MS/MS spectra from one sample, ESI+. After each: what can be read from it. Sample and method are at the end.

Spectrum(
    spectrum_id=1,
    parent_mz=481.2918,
    ions=[(355.223, 56, "C21H32NaO3+"), (356.227, 12), (481.292, 100, "C28H42NaO5+ (precursor)")]
)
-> C28H42NaO5+; most likely C28H42O5 as [M+Na]+. No structure assigned. RT 437 s.
Candidates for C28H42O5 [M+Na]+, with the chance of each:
Chaxine B, CC(C)C(C)C=CC(C)C1CCC2C(=CC(=O)OC3(C)CCC(O)CC3=O)C(=O)CCC21C, p=0.30
CC(C)C(C)C=CC(C)C1CCC2C(=CC(=O)OC3CCC(C)(O)C(=O)C3)C(=O)CCC21C, p=0.03
something else, p=0.67

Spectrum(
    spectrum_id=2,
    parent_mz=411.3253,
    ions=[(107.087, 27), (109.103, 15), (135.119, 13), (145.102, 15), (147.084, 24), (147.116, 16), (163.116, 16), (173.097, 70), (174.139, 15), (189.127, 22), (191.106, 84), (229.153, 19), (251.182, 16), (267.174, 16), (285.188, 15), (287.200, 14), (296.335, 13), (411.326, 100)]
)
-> Composition C28H43O2+; not identified further. This scan alone may not settle the call. RT 478 s.

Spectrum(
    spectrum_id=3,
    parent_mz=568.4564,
    ions=[(102.093, 14), (123.117, 15, "C9H15+"), (311.293, 42), (312.297, 9), (328.321, 6, "C20H42NO2+"), (368.351, 100, "C23H46NO2+"), (369.355, 28), (370.360, 5), (394.369, 10, "C25H48NO2+"), (565.636, 4), (568.455, 12, "C33H62NO6+ (precursor)")]
)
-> C33H62NO6+; most likely C33H61NO6 as [M+H]+. No structure assigned. This scan alone may not settle the call. RT 444 s.
Candidates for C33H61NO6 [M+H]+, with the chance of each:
CCCCCCCCCCCCCCCCCC(=O)OCCN1C(C)(C)CC(OC(=O)CCC(=O)O)CC1(C)C (in silico), p=0.18
something else, p=0.82

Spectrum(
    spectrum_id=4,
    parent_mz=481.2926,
    ions=[(95.087, 4), (141.018, 4, "C6H5O4+"), (141.148, 5), (145.056, 6), (184.075, 4), (186.111, 4), (205.120, 5, "C11H18NaO2+"), (227.187, 4), (281.149, 4), (286.172, 4), (314.291, 4), (337.150, 5), (339.240, 4), (355.224, 70, "C21H32NaO3+"), (356.227, 13), (358.728, 4), (368.355, 5), (481.293, 100, "C28H42NaO5+ (precursor)")]
)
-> C28H42NaO5+; most likely C28H42O5 as [M+Na]+. No structure assigned. This scan alone may not settle the call. RT 425 s.
Candidates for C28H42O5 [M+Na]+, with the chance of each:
Chaxine B, CC(C)C(C)C=CC(C)C1CCC2C(=CC(=O)OC3(C)CCC(O)CC3=O)C(=O)CCC21C, p=0.29
CC(C)C(C)C=CC(C)C1CCC2C(=CC(=O)OC3CCC(C)(O)C(=O)C3)C(=O)CCC21C, p=0.04
something else, p=0.67

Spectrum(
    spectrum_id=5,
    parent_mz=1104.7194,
    ions=[(282.277, 8), (300.292, 6, "C18H38NO2+"), (664.626, 8, "C42H82NO4+"), (680.661, 6), (681.664, 4), (682.633, 100, "C42H84NO5+"), (683.637, 51), (684.640, 11)]
)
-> [M+H]+ of C54H106NO19P; a weak lead is MIPC-D (C24), CCCCCCCCCCCCCCCCCCCCCC(O)C(O)C(=O)NC(COP(=O)(O)OC1C(O)C(O)C(O)C(O)C1OC1OC(CO)C(O)C(O)C1O)C(O)C(O)CCCCCCCCCCCCCC or something close to it. RT 430 s.
Candidates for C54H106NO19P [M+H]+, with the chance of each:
MIPC-D (C24), CCCCCCCCCCCCCCCCCCCCCC(O)C(O)C(=O)NC(COP(=O)(O)OC1C(O)C(O)C(O)C(O)C1OC1OC(CO)C(O)C(O)C1O)C(O)C(O)CCCCCCCCCCCCCC, p=0.17
something else, p=0.83

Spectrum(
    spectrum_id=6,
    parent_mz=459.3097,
    ions=[(107.087, 26), (121.103, 10, "C9H13+"), (123.118, 10, "C9H15+"), (135.117, 16, "C10H15+"), (145.101, 14, "C11H13+"), (147.118, 20, "C11H15+"), (149.134, 100, "C11H17+"), (150.137, 11), (163.148, 19, "C12H19+"), (173.097, 18, "C12H13O+"), (185.132, 10, "C14H17+"), (191.107, 49, "C12H15O2+"), (199.150, 19, "C15H19+"), (219.212, 35, "C16H27+"), (231.138, 11, "C15H19O2+"), (245.154, 31, "C16H21O2+"), (315.231, 76, "C21H31O2+"), (316.235, 18)]
)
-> C28H43O5+; most likely C28H42O5 as [M+H]+. No structure assigned. RT 439 s.
Candidates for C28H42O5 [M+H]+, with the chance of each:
Chaxine B, CC(C)C(C)C=CC(C)C1CCC2C(=CC(=O)OC3(C)CCC(O)CC3=O)C(=O)CCC21C, p=0.19
something else, p=0.81

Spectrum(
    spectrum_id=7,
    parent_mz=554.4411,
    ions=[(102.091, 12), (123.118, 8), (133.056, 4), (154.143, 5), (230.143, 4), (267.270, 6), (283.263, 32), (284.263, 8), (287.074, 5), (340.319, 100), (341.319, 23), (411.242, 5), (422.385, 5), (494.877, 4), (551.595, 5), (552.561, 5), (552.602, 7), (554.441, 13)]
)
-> Composition C32H60NO6+; not identified further. This scan alone may not settle the call. RT 436 s.

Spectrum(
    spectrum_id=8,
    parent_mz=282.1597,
    ions=[(105.068, 12), (107.052, 12), (108.056, 5), (120.056, 19, "C6H6N3+"), (135.083, 7), (135.114, 4), (143.084, 5), (147.075, 4), (163.114, 7), (180.082, 6, "C13H10N+"), (183.067, 13), (184.069, 5), (196.079, 4), (198.095, 6), (211.135, 5), (226.097, 100, "C13H12N3O+ (loss of C4H8)"), (227.101, 8), (282.163, 37, "C17H20N3O+ (precursor)")]
)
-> C17H20N3O+; most likely C17H19N3O as [M+H]+. No structure assigned. This scan alone may not settle the call. RT 471 s.

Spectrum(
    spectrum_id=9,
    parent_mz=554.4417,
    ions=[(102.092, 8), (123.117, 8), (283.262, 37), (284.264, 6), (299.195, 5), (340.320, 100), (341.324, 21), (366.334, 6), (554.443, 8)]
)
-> Fragments with one fitting formula: 123.117 C9H15+, 102.092 C5H12NO+. RT 433 s.

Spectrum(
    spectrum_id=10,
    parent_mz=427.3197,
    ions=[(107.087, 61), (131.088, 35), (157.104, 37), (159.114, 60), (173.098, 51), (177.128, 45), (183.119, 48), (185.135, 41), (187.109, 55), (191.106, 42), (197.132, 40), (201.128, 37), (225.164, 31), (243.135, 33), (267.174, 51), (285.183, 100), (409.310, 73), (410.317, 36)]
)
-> Composition C28H43O3+; not identified further. This scan alone may not settle the call. RT 441 s.

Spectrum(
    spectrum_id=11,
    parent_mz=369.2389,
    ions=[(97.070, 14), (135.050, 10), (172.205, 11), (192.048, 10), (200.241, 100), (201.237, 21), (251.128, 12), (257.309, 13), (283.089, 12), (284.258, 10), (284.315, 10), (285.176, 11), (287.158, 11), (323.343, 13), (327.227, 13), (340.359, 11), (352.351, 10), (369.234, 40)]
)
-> Composition C22H34NaO3+; not identified further. Another ion of the same compound would help confirm this. RT 468 s.

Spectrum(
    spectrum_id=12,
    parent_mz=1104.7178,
    ions=[(282.281, 5, "C18H36NO+"), (664.627, 6, "C42H82NO4+"), (680.657, 9, "C43H86NO4+"), (682.634, 100, "C42H84NO5+"), (683.639, 39), (684.643, 13)]
)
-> [M+H]+ of C54H106NO19P; a weak lead is MIPC-D (C24), CCCCCCCCCCCCCCCCCCCCCC(O)C(O)C(=O)NC(COP(=O)(O)OC1C(O)C(O)C(O)C(O)C1OC1OC(CO)C(O)C(O)C1O)C(O)C(O)CCCCCCCCCCCCCC or something close to it. RT 464 s.
Candidates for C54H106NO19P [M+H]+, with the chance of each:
MIPC-D (C24), CCCCCCCCCCCCCCCCCCCCCC(O)C(O)C(=O)NC(COP(=O)(O)OC1C(O)C(O)C(O)C(O)C1OC1OC(CO)C(O)C(O)C1O)C(O)C(O)CCCCCCCCCCCCCC, p=0.17
something else, p=0.83

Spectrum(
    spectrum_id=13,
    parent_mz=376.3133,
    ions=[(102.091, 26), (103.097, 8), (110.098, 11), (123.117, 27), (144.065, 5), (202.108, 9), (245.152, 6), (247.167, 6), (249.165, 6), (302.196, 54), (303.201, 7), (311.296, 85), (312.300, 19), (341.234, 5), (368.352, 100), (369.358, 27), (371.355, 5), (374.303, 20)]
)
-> Fragments with one fitting formula: 123.117 C9H15+, 110.098 C7H12N+. RT 426 s.

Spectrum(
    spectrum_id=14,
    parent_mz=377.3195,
    ions=[(102.095, 4), (107.086, 5, "C8H11+"), (142.078, 8), (143.085, 4, "C11H11+"), (149.132, 7, "C11H17+"), (157.102, 100, "C12H13+"), (158.105, 11), (159.117, 47, "C12H15+"), (160.120, 5), (171.119, 9), (197.133, 6, "C15H17+"), (237.163, 5, "C18H21+"), (311.295, 6), (377.320, 44, "C28H41+ (precursor)")]
)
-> Tentative composition C28H41+. RT 431 s.

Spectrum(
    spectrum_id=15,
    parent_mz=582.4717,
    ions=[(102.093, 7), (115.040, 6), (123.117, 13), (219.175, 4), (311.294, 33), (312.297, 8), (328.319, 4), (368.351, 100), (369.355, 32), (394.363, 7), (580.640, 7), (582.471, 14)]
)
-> Tentative composition C34H64NO6+. This scan alone may not settle the call. RT 469 s.

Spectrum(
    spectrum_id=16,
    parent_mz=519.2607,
    ions=[(95.079, 1), (189.208, 1, "C9H25N4+"), (202.125, 1), (216.129, 1), (217.115, 1), (251.044, 6), (251.135, 1, "C8H19N4O5+"), (252.052, 2), (271.146, 1), (307.107, 6), (308.109, 3), (309.112, 1), (363.170, 12), (364.171, 3), (371.258, 1), (419.236, 2), (504.515, 1), (519.261, 100, "C24H40N4NaO5S+ (precursor)")]
)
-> Tentative composition C24H40N4NaO5S+. Another ion of the same compound would help confirm this. RT 422 s.

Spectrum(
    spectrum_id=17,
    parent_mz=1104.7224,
    ions=[(282.278, 6), (664.622, 6), (680.664, 7), (681.655, 4), (682.634, 100, "C42H84NO5+"), (683.638, 43), (684.637, 12)]
)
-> [M+H]+ of C54H106NO19P; a weak lead is MIPC-D (C24), CCCCCCCCCCCCCCCCCCCCCC(O)C(O)C(=O)NC(COP(=O)(O)OC1C(O)C(O)C(O)C(O)C1OC1OC(CO)C(O)C(O)C1O)C(O)C(O)CCCCCCCCCCCCCC or something close to it. RT 428 s.
Candidates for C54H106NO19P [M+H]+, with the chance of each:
MIPC-D (C24), CCCCCCCCCCCCCCCCCCCCCC(O)C(O)C(=O)NC(COP(=O)(O)OC1C(O)C(O)C(O)C(O)C1OC1OC(CO)C(O)C(O)C1O)C(O)C(O)CCCCCCCCCCCCCC, p=0.17
something else, p=0.83

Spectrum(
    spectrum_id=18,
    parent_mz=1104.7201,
    ions=[(282.278, 5), (664.619, 7), (665.624, 5), (680.646, 7), (682.635, 100, "C42H84NO5+"), (683.638, 50), (684.635, 11)]
)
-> [M+H]+ of C54H106NO19P; a weak lead is MIPC-D (C24), CCCCCCCCCCCCCCCCCCCCCC(O)C(O)C(=O)NC(COP(=O)(O)OC1C(O)C(O)C(O)C(O)C1OC1OC(CO)C(O)C(O)C1O)C(O)C(O)CCCCCCCCCCCCCC or something close to it. RT 476 s.
Candidates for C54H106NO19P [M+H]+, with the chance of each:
MIPC-D (C24), CCCCCCCCCCCCCCCCCCCCCC(O)C(O)C(=O)NC(COP(=O)(O)OC1C(O)C(O)C(O)C(O)C1OC1OC(CO)C(O)C(O)C1O)C(O)C(O)CCCCCCCCCCCCCC, p=0.17
something else, p=0.83

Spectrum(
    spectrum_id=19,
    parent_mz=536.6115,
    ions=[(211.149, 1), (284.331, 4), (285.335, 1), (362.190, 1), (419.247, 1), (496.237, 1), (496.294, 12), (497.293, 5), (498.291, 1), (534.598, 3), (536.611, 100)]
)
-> Tentative composition C37H78N+. RT 471 s.

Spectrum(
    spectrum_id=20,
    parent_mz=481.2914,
    ions=[(355.223, 64, "C21H32NaO3+"), (356.227, 16), (481.291, 100, "C28H42NaO5+ (precursor)")]
)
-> C28H42NaO5+; most likely C28H42O5 as [M+Na]+. No structure assigned. This scan alone may not settle the call. RT 438 s.
Candidates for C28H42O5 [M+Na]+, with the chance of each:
Chaxine B, CC(C)C(C)C=CC(C)C1CCC2C(=CC(=O)OC3(C)CCC(O)CC3=O)C(=O)CCC21C, p=0.29
something else, p=0.71

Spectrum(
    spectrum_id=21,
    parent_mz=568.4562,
    ions=[(102.093, 13), (123.119, 12), (311.296, 33, "C20H39O2+"), (312.299, 8), (368.352, 100, "C23H46NO2+"), (369.355, 23), (394.369, 6, "C25H48NO2+"), (568.457, 15, "C33H62NO6+ (precursor)")]
)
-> C33H62NO6+; most likely C33H61NO6 as [M+H]+. No structure assigned. RT 441 s.
Candidates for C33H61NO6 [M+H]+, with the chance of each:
CCCCCCCCCCCCCCCCCC(=O)OCCN1C(C)(C)CC(OC(=O)CCC(=O)O)CC1(C)C (in silico), p=0.21
something else, p=0.79

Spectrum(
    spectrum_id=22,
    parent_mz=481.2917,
    ions=[(355.224, 61, "C21H32NaO3+"), (356.227, 13), (481.291, 100, "C28H42NaO5+ (precursor)")]
)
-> C28H42NaO5+; most likely C28H42O5 as [M+Na]+. No structure assigned. This scan alone may not settle the call. RT 439 s.
Candidates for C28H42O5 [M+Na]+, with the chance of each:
Chaxine B, CC(C)C(C)C=CC(C)C1CCC2C(=CC(=O)OC3(C)CCC(O)CC3=O)C(=O)CCC21C, p=0.29
something else, p=0.71

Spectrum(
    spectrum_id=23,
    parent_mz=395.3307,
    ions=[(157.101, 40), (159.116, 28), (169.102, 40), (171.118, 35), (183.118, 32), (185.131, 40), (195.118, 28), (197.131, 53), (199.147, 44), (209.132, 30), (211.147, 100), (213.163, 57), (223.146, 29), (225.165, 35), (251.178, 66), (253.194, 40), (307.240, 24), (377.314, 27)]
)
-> Tentative composition C28H43O+. Another ion of the same compound would help confirm this. RT 430 s.

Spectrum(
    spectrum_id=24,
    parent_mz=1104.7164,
    ions=[(300.292, 7, "C18H38NO2+"), (664.618, 6), (665.630, 4), (680.658, 12, "C43H86NO4+"), (681.664, 5), (682.635, 100, "C42H84NO5+"), (683.639, 54), (684.641, 16)]
)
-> [M+H]+ of C54H106NO19P; a weak lead is MIPC-D (C24), CCCCCCCCCCCCCCCCCCCCCC(O)C(O)C(=O)NC(COP(=O)(O)OC1C(O)C(O)C(O)C(O)C1OC1OC(CO)C(O)C(O)C1O)C(O)C(O)CCCCCCCCCCCCCC or something close to it. RT 428 s.
Candidates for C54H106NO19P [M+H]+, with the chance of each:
MIPC-D (C24), CCCCCCCCCCCCCCCCCCCCCC(O)C(O)C(=O)NC(COP(=O)(O)OC1C(O)C(O)C(O)C(O)C1OC1OC(CO)C(O)C(O)C1O)C(O)C(O)CCCCCCCCCCCCCC, p=0.17
something else, p=0.83

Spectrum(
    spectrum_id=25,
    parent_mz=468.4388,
    ions=[(102.092, 14, "C5H12NO+"), (311.295, 82, "C20H39O2+"), (312.298, 19), (328.318, 11), (368.353, 100, "C23H46NO2+"), (369.362, 21), (370.360, 4), (465.279, 4), (466.530, 8), (468.440, 18, "C29H58NO3+ (precursor)")]
)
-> [M+H]+ of C29H57NO3; a weak lead is CCCCCCCCCCCCCCCCCC(=O)OCCN1C(C)(C)CC(O)CC1(C)C or something close to it. RT 441 s.
Candidates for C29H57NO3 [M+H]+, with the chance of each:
CCCCCCCCCCCCCCCCCC(=O)OCCN1C(C)(C)CC(O)CC1(C)C, p=0.62
something else, p=0.38

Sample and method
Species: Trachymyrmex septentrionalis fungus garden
Instrument: maXis
Run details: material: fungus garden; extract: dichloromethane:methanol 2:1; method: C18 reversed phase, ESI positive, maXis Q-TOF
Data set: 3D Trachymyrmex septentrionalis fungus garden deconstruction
